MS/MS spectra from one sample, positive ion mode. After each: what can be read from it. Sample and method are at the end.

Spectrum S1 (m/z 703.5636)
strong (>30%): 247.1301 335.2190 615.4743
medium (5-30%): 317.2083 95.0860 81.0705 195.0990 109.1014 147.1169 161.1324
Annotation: Tentative composition C45H76NaO4+. Retention 1430 s.

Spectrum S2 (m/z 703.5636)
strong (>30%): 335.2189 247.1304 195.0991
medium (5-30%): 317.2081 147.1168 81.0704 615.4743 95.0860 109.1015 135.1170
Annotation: Tentative composition C45H76NaO4+. Estimated probability 0.71. Retention 1435 s.
Annotated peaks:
m/z 195.0991 C9H16NaO3+
m/z 147.1168 C11H15+
m/z 135.1170 C10H15+
m/z 109.1015 C8H13+
m/z 95.0860 C7H11+
m/z 81.0704 C6H9+

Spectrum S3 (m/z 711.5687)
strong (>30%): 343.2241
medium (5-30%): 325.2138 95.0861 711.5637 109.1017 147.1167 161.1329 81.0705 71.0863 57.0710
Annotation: Tentative composition C47H76NaO3+. Retention 1435 s.

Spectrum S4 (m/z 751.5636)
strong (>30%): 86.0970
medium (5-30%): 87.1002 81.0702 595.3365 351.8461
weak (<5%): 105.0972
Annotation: Fragments with one fitting formula: 86.0970 C5H12N+, 81.0702 C6H9+. Retention 1436 s.

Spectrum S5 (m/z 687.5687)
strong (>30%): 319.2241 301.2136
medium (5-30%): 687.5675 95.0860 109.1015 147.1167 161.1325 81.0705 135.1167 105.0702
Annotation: Likely formula C45H76O3 ([M+Na]+, ion C45H76NaO3+). Retention 1439 s.

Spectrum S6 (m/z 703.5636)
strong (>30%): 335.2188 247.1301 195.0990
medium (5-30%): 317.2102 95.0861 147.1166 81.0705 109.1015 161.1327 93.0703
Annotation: Tentative composition C45H76NaO4+. Estimated probability 0.71. Retention 1439 s.
Annotated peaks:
m/z 317.2102 C18H30NaO3+
m/z 195.0990 C9H16NaO3+
m/z 161.1327 C12H17+
m/z 147.1166 C11H15+
m/z 109.1015 C8H13+
m/z 95.0861 C7H11+
m/z 93.0703 C7H9+
m/z 81.0705 C6H9+

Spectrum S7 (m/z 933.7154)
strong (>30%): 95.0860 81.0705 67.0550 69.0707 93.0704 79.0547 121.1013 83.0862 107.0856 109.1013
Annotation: Tentative composition C57H98NaO8+. This spectrum alone may not be enough to confirm it. Estimated probability 0.53. Retention 1442 s.
Annotated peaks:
m/z 121.1013 C9H13+
m/z 109.1013 C8H13+
m/z 107.0856 C8H11+
m/z 95.0860 C7H11+
m/z 93.0704 C7H9+
m/z 83.0862 C6H11+
m/z 81.0705 C6H9+
m/z 79.0547 C6H7+
m/z 69.0707 C5H9+
m/z 67.0550 C5H7+

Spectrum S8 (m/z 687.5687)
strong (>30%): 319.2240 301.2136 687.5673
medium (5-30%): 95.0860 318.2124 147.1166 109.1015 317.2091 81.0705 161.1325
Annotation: Likely formula C45H76O3 ([M+Na]+, ion C45H76NaO3+). Retention 1443 s.

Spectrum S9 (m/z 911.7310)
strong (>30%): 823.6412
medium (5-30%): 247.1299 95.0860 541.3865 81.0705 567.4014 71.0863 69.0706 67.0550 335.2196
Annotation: Fragments with one fitting formula: 95.0860 C7H11+, 81.0705 C6H9+, 71.0863 C5H11+, 69.0706 C5H9+. Retention 1446 s.

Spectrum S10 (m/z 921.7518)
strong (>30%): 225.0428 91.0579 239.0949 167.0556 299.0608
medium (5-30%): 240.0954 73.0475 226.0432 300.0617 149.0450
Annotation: Reads as siloxane background ion. Estimated probability 0.95. Retention 1447 s.

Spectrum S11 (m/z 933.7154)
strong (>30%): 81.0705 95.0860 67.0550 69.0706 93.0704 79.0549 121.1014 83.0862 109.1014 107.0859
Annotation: Fragments with one fitting formula: 121.1014 C9H13+, 109.1014 C8H13+, 107.0859 C8H11+, 95.0860 C7H11+, 93.0704 C7H9+, 83.0862 C6H11+, 81.0705 C6H9+, 79.0549 C6H7+. Retention 1447 s.

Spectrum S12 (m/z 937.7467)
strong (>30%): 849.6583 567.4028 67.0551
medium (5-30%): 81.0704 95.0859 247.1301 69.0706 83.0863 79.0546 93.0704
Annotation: Tentative composition C57H102NaO8+. Estimated probability 0.68. Retention 1447 s.
Annotated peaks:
m/z 567.4028 C34H56NaO5+
m/z 95.0859 C7H11+
m/z 93.0704 C7H9+
m/z 83.0863 C6H11+
m/z 81.0704 C6H9+
m/z 79.0546 C6H7+
m/z 69.0706 C5H9+
m/z 67.0551 C5H7+

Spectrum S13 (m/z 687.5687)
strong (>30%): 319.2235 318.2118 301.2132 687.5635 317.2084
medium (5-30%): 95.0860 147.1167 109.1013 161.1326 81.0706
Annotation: Likely formula C45H76O3 ([M+Na]+, ion C45H76NaO3+). Retention 1448 s.

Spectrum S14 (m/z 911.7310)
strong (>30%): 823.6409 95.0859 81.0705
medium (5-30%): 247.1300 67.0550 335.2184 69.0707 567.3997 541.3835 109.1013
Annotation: Tentative composition C55H100NaO8+. A better scan would help confirm this. Estimated probability 0.90. Retention 1451 s.
Annotated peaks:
m/z 109.1013 C8H13+
m/z 95.0859 C7H11+
m/z 81.0705 C6H9+
m/z 69.0707 C5H9+
m/z 67.0550 C5H7+

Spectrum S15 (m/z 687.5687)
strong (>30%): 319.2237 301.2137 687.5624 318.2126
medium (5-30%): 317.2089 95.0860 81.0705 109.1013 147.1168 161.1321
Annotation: Likely formula C45H76O3 ([M+Na]+, ion C45H76NaO3+). Retention 1452 s.

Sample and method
Sample origin: Homo sapiens
Mass spectrometer: Q Exactive Plus
Study design: Blood plasma lipid extracts from lean non-diabetic, obese non-diabetic and obese type 2 diabetic individuals were profiled to identify and quantify oxidized complex lipids (epilipidome). The design compares three phenotype groups with about 50 individuals each.
This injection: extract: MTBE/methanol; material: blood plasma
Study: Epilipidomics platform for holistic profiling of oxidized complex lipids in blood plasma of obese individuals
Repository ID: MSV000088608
